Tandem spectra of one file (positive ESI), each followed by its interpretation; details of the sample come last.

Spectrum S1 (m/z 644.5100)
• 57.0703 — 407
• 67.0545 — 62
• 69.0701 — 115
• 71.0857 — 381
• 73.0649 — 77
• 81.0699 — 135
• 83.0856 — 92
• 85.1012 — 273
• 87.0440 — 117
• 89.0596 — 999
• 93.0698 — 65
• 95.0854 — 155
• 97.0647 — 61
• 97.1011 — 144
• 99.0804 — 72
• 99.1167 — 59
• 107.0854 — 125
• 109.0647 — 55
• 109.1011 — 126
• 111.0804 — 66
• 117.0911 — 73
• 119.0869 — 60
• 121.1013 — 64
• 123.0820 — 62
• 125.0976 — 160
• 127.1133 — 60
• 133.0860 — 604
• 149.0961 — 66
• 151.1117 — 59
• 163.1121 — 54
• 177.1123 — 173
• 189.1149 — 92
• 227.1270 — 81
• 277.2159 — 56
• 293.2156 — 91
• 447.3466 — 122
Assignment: Small ions: 109.1011 C8H13+, 107.0854 C8H11+, 99.1167 C7H15+, 97.1011 C7H13+, 95.0854 C7H11+, 93.0698 C7H9+, 89.0596 C4H9O2+, 87.0440 C4H7O2+, 85.1012 C6H13+, 83.0856 C6H11+, 81.0699 C6H9+, 71.0857 C5H11+, 69.0701 C5H9+, 67.0545 C5H7+, 57.0703 C4H9+. Formula candidates: C36H70NO8+ (91% of fragment height). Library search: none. Retention time: 319 s.

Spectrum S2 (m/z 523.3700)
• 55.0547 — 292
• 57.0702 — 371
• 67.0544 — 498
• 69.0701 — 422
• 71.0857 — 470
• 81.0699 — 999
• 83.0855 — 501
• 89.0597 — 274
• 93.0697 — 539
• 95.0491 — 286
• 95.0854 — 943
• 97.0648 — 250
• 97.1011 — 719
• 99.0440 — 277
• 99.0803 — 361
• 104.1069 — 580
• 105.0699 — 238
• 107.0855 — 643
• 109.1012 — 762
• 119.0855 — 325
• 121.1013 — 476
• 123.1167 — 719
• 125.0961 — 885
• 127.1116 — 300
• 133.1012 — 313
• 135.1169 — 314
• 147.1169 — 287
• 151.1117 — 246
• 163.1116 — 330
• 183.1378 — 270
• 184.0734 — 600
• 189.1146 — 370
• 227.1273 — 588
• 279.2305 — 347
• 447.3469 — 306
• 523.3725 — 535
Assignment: Small ions: 147.1169 C11H15+, 135.1169 C10H15+, 133.1012 C10H13+, 123.1167 C9H15+, 119.0855 C9H11+, 109.1012 C8H13+, 107.0855 C8H11+, 105.0699 C8H9+, 104.1069 C5H14NO+, 97.1011 C7H13+, 95.0854 C7H11+, 93.0697 C7H9+, 89.0597 C4H9O2+, 83.0855 C6H11+, 81.0699 C6H9+, 71.0857 C5H11+, 69.0701 C5H9+, 67.0544 C5H7+, 57.0702 C4H9+, 55.0547 C4H7+. No formula scored well. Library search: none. Retention time: 323 s.

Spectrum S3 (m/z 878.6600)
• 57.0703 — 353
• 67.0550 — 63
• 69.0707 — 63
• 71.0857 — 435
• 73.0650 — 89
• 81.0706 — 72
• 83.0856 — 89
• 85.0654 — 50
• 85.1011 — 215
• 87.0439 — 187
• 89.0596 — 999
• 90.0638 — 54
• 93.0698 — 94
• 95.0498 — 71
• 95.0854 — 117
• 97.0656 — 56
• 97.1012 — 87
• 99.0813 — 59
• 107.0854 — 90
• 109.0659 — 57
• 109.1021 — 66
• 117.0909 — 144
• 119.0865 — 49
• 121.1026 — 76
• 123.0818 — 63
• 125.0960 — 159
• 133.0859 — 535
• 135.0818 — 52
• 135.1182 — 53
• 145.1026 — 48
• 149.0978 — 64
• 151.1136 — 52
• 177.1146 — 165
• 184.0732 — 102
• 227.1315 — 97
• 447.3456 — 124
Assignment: Small ions: 135.1182 C10H15+, 109.1021 C8H13+, 109.0659 C7H9O+, 107.0854 C8H11+, 99.0813 C6H11O+, 97.1012 C7H13+, 97.0656 C6H9O+, 95.0854 C7H11+, 93.0698 C7H9+, 89.0596 C4H9O2+, 87.0439 C4H7O2+, 85.1011 C6H13+, 83.0856 C6H11+, 81.0706 C6H9+, 71.0857 C5H11+, 69.0707 C5H9+, 67.0550 C5H7+, 57.0703 C4H9+. No formula scored well. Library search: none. Retention time: 324 s.

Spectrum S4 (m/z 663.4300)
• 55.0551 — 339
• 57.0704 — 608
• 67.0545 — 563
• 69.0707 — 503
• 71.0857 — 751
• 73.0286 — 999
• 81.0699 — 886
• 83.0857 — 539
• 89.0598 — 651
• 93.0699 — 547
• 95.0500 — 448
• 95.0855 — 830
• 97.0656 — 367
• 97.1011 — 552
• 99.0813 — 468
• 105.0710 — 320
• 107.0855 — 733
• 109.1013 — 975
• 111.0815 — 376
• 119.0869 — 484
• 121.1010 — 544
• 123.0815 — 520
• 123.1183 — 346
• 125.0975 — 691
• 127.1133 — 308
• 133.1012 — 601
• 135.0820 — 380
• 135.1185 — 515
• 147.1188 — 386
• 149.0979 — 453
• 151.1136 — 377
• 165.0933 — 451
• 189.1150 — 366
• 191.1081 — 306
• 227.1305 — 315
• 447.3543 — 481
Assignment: Small ions: 133.1012 C10H13+, 111.0815 C7H11O+, 109.1013 C8H13+, 107.0855 C8H11+, 99.0813 C6H11O+, 97.1011 C7H13+, 97.0656 C6H9O+, 95.0855 C7H11+, 95.0500 C6H7O+, 93.0699 C7H9+, 89.0598 C4H9O2+, 83.0857 C6H11+, 81.0699 C6H9+, 73.0286 C3H5O2+, 71.0857 C5H11+, 69.0707 C5H9+, 67.0545 C5H7+, 57.0704 C4H9+, 55.0551 C4H7+. No formula scored well. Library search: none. Retention time: 334 s.

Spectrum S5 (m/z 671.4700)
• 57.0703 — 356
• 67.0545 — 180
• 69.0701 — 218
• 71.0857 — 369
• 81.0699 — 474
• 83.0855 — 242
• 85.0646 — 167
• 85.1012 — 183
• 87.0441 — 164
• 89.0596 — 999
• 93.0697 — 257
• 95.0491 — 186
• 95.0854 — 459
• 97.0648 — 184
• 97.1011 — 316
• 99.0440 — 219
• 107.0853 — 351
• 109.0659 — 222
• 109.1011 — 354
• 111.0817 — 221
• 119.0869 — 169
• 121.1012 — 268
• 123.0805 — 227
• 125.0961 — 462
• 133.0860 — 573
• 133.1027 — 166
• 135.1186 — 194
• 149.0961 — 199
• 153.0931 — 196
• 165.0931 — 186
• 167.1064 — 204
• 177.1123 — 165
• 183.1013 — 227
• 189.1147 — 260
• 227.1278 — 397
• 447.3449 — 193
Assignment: Tentative composition C37H67O10+. Retention time: 337 s.
Peak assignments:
- 57.0703 C4H9+
- 67.0545 C5H7+
- 69.0701 C5H9+
- 71.0857 C5H11+
- 81.0699 C6H9+
- 83.0855 C6H11+
- 85.0646 C5H9O+
- 85.1012 C6H13+
- 87.0441 C4H7O2+
- 93.0697 C7H9+
- 95.0491 C6H7O+
- 95.0854 C7H11+
- 97.0648 C6H9O+
- 97.1011 C7H13+
- 99.0440 C5H7O2+
- 107.0853 C8H11+
- 109.0659 C7H9O+
- 109.1011 C8H13+
- 111.0817 C7H11O+
- 119.0869 C9H11+
- 167.1064 C10H15O2+
- 183.1013 C10H15O3+
- 227.1278 C12H19O4+
- 447.3449 C28H47O4+

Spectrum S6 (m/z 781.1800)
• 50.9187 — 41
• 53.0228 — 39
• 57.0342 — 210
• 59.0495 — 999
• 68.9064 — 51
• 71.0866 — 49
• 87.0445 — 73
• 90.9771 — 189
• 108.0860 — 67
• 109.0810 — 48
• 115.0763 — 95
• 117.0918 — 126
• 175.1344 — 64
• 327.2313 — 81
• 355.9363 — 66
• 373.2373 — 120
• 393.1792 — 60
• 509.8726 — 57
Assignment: Small ions: 117.0918 C6H13O2+, 115.0763 C6H11O2+, 87.0445 C4H7O2+, 59.0495 C3H7O+, 57.0342 C3H5O+. No formula scored well. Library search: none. Retention time: 370 s.

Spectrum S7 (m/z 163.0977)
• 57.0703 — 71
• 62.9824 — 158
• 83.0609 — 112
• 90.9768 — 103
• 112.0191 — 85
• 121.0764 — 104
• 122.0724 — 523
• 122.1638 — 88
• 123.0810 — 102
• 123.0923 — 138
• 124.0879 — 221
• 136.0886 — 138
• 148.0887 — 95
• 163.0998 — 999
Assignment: Small ions: 83.0609 C4H7N2+, 57.0703 C4H9+. No formula scored well. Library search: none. Retention time: 443 s.

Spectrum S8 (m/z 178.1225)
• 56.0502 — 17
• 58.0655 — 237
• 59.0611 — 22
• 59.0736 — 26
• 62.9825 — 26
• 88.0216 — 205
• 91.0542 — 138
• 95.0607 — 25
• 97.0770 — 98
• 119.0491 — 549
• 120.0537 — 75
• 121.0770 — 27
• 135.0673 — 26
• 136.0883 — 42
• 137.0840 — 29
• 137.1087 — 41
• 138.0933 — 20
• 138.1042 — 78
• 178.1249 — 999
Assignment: Neutral losses: C3H9N to 119.0491. Small ions: 137.1087 C8H13N2+, 91.0542 C7H7+, 58.0655 C3H8N+. No formula scored well. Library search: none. Retention time: 459 s.

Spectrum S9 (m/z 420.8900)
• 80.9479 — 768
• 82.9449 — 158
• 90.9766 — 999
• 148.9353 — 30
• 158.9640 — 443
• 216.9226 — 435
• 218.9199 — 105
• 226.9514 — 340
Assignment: Reads as inorganic or metal-containing ion. (p = 0.80). Retention time: 461 s.

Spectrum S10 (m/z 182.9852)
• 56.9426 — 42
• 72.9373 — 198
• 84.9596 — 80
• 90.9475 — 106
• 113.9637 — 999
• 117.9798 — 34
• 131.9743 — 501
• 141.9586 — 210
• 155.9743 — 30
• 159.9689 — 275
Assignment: Reads as inorganic or metal-containing ion. (p = 0.80). Retention time: 540 s.

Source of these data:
Source: Homo sapiens
Mass spectrometer: Q Exactive
Preparation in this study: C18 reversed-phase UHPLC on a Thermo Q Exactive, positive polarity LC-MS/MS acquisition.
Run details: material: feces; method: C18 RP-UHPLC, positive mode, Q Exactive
Data set: ONR HumanStudy
